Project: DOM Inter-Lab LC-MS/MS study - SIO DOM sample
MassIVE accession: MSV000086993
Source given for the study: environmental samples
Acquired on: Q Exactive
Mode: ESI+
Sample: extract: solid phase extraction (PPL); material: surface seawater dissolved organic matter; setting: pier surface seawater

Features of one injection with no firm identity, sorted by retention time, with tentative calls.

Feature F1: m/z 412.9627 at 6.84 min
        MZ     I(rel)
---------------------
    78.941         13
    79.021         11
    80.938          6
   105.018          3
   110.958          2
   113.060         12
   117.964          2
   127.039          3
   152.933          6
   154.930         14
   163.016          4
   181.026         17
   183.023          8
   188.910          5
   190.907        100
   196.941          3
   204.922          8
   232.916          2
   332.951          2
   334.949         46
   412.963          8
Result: Reads as inorganic or metal-containing ion. (p = 0.80)

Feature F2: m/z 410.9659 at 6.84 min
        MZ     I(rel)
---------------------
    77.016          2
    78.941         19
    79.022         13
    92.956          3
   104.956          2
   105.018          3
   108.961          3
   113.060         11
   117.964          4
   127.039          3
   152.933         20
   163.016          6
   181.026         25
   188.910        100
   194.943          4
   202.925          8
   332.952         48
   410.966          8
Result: Reads as inorganic or metal-containing ion. (p = 0.80)

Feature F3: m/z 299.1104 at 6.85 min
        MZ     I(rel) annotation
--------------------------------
    81.070         14    C6H9+
    85.065          9   C5H9O+
    93.070         15    C7H9+
    95.049         29   C6H7O+
    95.086         15   C7H11+
    97.066         15   C6H9O+
    99.044         11  C5H7O2+
   105.070         10    C8H9+
   107.086         26   C8H11+
   109.065         17   C7H9O+
   109.102         12   C8H13+
   111.045         11  C6H7O2+
   111.081         15  C7H11O+
   113.060         13  C6H9O2+
   119.086         15   C9H11+
   121.102         17   C9H13+
   123.081         19  C8H11O+
   133.102         15  C10H13+
   137.097         14  C9H13O+
   143.086          9  C11H11+
   145.102         10  C11H13+
   147.118         14  C11H15+
   149.097         11 C10H13O+
   151.112          9 C10H15O+
   159.118         14
   199.059         13
   203.144         10
   217.123         10
   217.160         13
   231.097         25
   235.132          9
   235.171         12
   245.155         22
   263.165         39
   281.176         14
   299.109        100 C12H20NaO7+ (precursor)
Result: Tentative composition C12H20NaO7+. This spectrum alone may not be enough to confirm it. (p = 0.53).
Possible structures for C12H20O7 [M+Na]+ (probability): 22% Triethyl citrate, CCOC(=O)CC(O)(CC(=O)OCC)C(=O)OCC | 78% something else

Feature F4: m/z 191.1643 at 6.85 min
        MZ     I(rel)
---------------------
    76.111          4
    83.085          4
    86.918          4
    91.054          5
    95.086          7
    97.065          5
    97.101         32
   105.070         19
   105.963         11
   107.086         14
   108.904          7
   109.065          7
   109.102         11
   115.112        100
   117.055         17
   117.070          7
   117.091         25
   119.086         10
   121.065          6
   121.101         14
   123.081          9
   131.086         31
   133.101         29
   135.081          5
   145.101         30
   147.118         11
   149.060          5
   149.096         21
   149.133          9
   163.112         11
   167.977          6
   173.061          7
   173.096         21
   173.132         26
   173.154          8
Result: Tentative composition C10H23O3+.

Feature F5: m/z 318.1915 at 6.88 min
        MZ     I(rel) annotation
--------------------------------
    81.070         10    C6H9+
    93.070          8    C7H9+
    95.049          6   C6H7O+
    95.086         21   C7H11+
    97.065         58   C6H9O+
    99.044        100  C5H7O2+
   101.060         23  C5H9O2+
   109.065         14   C7H9O+
   109.101         13   C8H13+
   111.081          6  C7H11O+
   113.060          9  C6H9O2+
   115.076         25 C6H11O2+
   119.086          7   C9H11+
   121.101          6   C9H13+
   123.081         23  C8H11O+
   127.075          7 C7H11O2+
   137.096         20  C9H13O+
   141.091          6 C8H13O2+
   147.081          6 C10H11O+
   155.107         12 C9H15O2+
   157.086         45 C8H13O3+
   165.091          8 C10H13O2+
   169.086         10 C9H13O3+
   169.122          6 C10H17O2+
   183.102          6 C10H15O3+
   191.107          6 C12H15O2+
   205.123          7 C13H17O2+
   223.133         12 C13H19O3+ loss of C2H9NO3
   241.145          7 C13H21O4+ loss of C2H7NO2
   247.170          7
   251.130          7
   265.143         16 C15H21O4+ loss of 2 H2O + NH3
   265.179         17
   267.159          8
   283.155          9 C15H23O5+ loss of H2O + NH3
   301.167         17
Result: C15H28NO6+; most likely C15H24O6 as [M+NH4]+. No structure assigned. (p = 0.87)

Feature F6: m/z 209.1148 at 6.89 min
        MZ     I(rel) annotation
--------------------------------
    79.055          8    C6H7+
    81.070         18    C6H9+
    84.960         38
    85.065         11   C5H9O+
    91.054          8    C7H7+
    93.070         24    C7H9+
    95.049         17   C6H7O+
    95.086         35   C7H11+
    97.065         10   C6H9O+
   105.070         12    C8H9+
   107.086         26   C8H11+
   109.065         23   C7H9O+
   109.101         14   C8H13+
   111.081         10 C7H11O+ loss of C3H7NaO2
   113.060         21 C6H9O2+ loss of C4H9NaO
   119.086         14 C9H11+ loss of CH7NaO3
   121.065          7 C8H9O+ loss of C2H9NaO2
   121.101         18 C9H13+ loss of CH5NaO3
   123.080         20 C8H11O+ loss of C2H7NaO2
   125.986          8
   131.086         12 C10H11+ loss of H7NaO3
   133.101         29 C10H13+ loss of H5NaO3
   135.080         20 C9H11O+ loss of CH7NaO2
   135.117         30 C10H15+ loss of H3NaO3
   137.096         13 C9H13O+ loss of CH5NaO2
   145.102         12
   147.117          8
   149.096         13 C10H13O+ loss of H5NaO2
   149.133         48
   151.112         19 C10H15O+ loss of H3NaO2
   163.112         10
   163.149          8
   173.133         17
   191.107         13
   191.143         47
   209.116        100 C10H18NaO3+ (precursor)
Result: Tentative composition C10H18NaO3+. This scan alone may not settle the call. (p = 0.85)

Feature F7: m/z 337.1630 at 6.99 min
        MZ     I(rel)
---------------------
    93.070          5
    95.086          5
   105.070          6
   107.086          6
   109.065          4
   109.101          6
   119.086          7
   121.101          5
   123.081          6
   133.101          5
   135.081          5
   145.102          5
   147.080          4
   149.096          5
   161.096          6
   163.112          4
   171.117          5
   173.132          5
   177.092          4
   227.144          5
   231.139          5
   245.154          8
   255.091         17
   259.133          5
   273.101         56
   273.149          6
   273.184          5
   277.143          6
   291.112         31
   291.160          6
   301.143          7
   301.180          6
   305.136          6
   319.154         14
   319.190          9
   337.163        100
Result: Tentative composition C16H26NaO6+. This ion alone may not settle the call.

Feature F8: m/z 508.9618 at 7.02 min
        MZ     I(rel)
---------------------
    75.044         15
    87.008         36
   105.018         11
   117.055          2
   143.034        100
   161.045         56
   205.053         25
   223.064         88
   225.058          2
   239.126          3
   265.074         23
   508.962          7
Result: Small ions: 161.045 C6H9O5+, 143.034 C6H7O4+, 105.018 C3H5O4+, 87.008 C3H3O3+, 75.044 C3H7O2+.

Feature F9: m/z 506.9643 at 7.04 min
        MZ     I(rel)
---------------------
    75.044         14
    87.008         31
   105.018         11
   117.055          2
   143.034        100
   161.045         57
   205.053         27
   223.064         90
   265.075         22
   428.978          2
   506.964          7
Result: Small ions: 161.045 C6H9O5+, 143.034 C6H7O4+, 105.018 C3H5O4+, 87.008 C3H3O3+, 75.044 C3H7O2+.

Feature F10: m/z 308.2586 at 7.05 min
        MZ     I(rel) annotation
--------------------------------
    82.065          6   C5H8N+
    87.044          8  C4H7O2+
    95.086          8   C7H11+
    98.060          7  C5H8NO+
    99.044          6  C5H7O2+
   101.060         12  C5H9O2+
   104.071         39 C4H10NO2+
   107.086          7   C8H11+
   109.065         11   C7H9O+
   109.102          7   C8H13+
   116.071         30 C5H10NO2+
   121.102          9   C9H13+
   123.080          9  C8H11O+
   125.097          6  C8H13O+
   141.055          7
   149.096          6 C10H13O+
   151.075         33 C9H11O2+
   152.079         38
   159.117          6  C12H15+
   170.118         27 C9H16NO2+
   172.133         29 C9H18NO2+
   184.134         15 C10H18NO2+
   190.131         17
   207.138          9 C13H19O2+
   208.141         28
   231.139         12
   232.141         23
   238.179         23
   240.196         72 C14H26NO2+ loss of C5H8
   250.152         22
   273.149          8
   290.182         16
   290.213          8
   291.128          7
   291.161         21
   308.258        100 C19H34NO2+ (precursor)
Result: Tentative composition C19H34NO2+. (p = 0.79)

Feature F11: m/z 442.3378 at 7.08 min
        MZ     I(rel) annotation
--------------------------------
    81.070          7    C6H9+
    85.065          6   C5H9O+
    91.055          5    C7H7+
    95.085          5   C7H11+
    97.065          9   C6H9O+
    99.081          5  C6H11O+
   105.070          6    C8H9+
   109.101          5   C8H13+
   115.076         16 C6H11O2+
   117.091        100 C6H13O2+
   119.085          5   C9H11+
   121.101          6   C9H13+
   123.081          6  C8H11O+
   133.102          5  C10H13+
   145.101          6  C11H13+
   175.133         45 C9H19O3+
   215.144          6
   233.175         20 C12H25O4+
   251.185          7 C12H27O5+
   261.147          5
   301.178          5
   315.197          5
   329.173          7
   343.189          9
   361.164          5
   361.202          8
   371.184          9
   389.195         12
   393.195          6
   401.154          6
   401.199          9
   407.164          6
   407.205         14
   410.228          7
   425.222          6
   425.312         21 C21H45O8+ loss of NH3
Result: Likely PPG (7), CC(O)COC(C)COC(C)COC(C)COC(C)COC(C)COC(C)CO or a close isomer (C21H44O8, [M+NH4]+). Likely class: Organooxygen compounds. (p = 0.75).
Possible structures for C21H44O8 [M+NH4]+ (probability): 24% PPG (7), CC(O)COC(C)COC(C)COC(C)COC(C)COC(C)COC(C)CO | 3% CC(O)COCC(C)OCC(C)OCC(C)OCC(C)OCC(C)OCC(C)O | 3% OCCCOCCCOCCCOCCCOCCCOCCCOCCCO | 70% something else

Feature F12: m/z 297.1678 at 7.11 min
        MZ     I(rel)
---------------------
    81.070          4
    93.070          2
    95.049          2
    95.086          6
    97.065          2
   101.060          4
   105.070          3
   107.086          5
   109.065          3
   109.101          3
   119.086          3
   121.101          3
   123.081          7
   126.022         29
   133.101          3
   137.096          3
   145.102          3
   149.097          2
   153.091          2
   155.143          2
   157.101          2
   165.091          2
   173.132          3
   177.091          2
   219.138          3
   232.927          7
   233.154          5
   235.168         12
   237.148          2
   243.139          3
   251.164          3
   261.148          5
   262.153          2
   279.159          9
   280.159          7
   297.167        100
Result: Tentative composition C14H26NaO5+. This ion alone may not settle the call.

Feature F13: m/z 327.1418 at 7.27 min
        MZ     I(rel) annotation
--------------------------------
    81.070          8    C6H9+
    83.011          6 C2H4NaO2+
    93.070          4    C7H9+
    95.049          4   C6H7O+
    95.086          9   C7H11+
    97.065          5   C6H9O+
    98.984          5
    99.044          5  C5H7O2+
   107.086          7   C8H11+
   109.065          6   C7H9O+
   109.101          7   C8H13+
   111.081          8  C7H11O+
   113.060          4  C6H9O2+
   119.086          6   C9H11+
   121.063         65 C6H10NaO+
   123.042         49 C5H8NaO2+
   123.081         11  C8H11O+
   125.021          8 C4H6NaO3+
   133.101          6  C10H13+
   137.058        100 C6H10NaO2+
   137.096          4  C9H13O+
   151.075          4
   163.072          5
   164.081         23
   176.082          4
   179.068          7 C8H12NaO3+
   193.122          4
   196.071          4
   197.079         54 C8H14NaO4+
   245.154          5
   253.105          4 C11H18NaO5+ loss of C3H6O2
   263.166          4
   273.150          4
   291.195          5
   292.163          4
   310.170          6
Result: C14H24NaO7+; most likely C14H24O7 as [M+Na]+. No structure assigned. (p = 0.74)

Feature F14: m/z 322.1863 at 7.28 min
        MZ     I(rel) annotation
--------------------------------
    75.044         15  C3H7O2+
    79.055          6    C6H7+
    83.049         36   C5H7O+
    84.081          4
    85.029          6  C4H5O2+
    85.065         29   C5H9O+
    91.054          8    C7H7+
    93.070         27    C7H9+
    95.049         17   C6H7O+
    95.086         73   C7H11+
    97.065         46   C6H9O+
    99.044         87  C5H7O2+
   101.060         22  C5H9O2+
   107.086          5   C8H11+
   109.065          6   C7H9O+
   111.081        100  C7H11O+
   113.060         44  C6H9O2+
   113.096          7  C7H13O+
   118.086         20
   123.081          8  C8H11O+
   130.086         10
   137.096          6  C9H13O+
   159.117          8  C12H15+
   184.133         16 C10H18NO2+
   186.149         11 C10H20NO2+
   198.149          6 C11H20NO2+
   245.155          5
   252.196         16
   254.212         25
   257.106          5
   258.110          5
   259.170          6
   269.154          6
   287.164         14
   305.139         20
   305.175         16
Result: Tentative composition C14H28NO7+. (p = 0.75)

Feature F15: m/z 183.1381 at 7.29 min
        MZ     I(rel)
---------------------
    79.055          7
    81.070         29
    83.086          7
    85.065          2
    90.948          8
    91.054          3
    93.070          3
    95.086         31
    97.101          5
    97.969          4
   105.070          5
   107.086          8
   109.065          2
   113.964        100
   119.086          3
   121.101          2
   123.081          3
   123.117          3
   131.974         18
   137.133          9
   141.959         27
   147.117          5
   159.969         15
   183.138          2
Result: C11H19O2+; most likely C11H18O2 as [M+H]+. No structure assigned. Much of the strong signal is not assigned to this ion.

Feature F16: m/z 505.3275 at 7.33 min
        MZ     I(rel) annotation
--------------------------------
    90.966          3
    97.065          4   C6H9O+
    98.096          3
    99.044          3
   105.070          3
   107.085          3
   119.086          3
   127.086          2
   131.086          3
   133.101          3
   135.081          4  C9H11O+
   140.036          3
   144.154          3
   159.117          3
   173.096          3
   177.091          4 C11H13O2+
   197.134          3
   242.134          3
   248.203          4
   261.112          4 C15H17O4+
   262.114          3
   265.053          3
   266.174          3
   304.184          3
   389.279          8 C23H37N2O3+
   425.318          6 C27H41N2O2+ loss of CH4O4
   451.298          4
   469.306         28 C28H41N2O4+ loss of 2 H2O
   487.318        100 C28H43N2O5+ loss of H2O
   505.329         87 C28H45N2O6+ (precursor)
Result: C28H45N2O6+; most likely C28H44N2O6 as [M+H]+. No structure assigned. (p = 0.88)
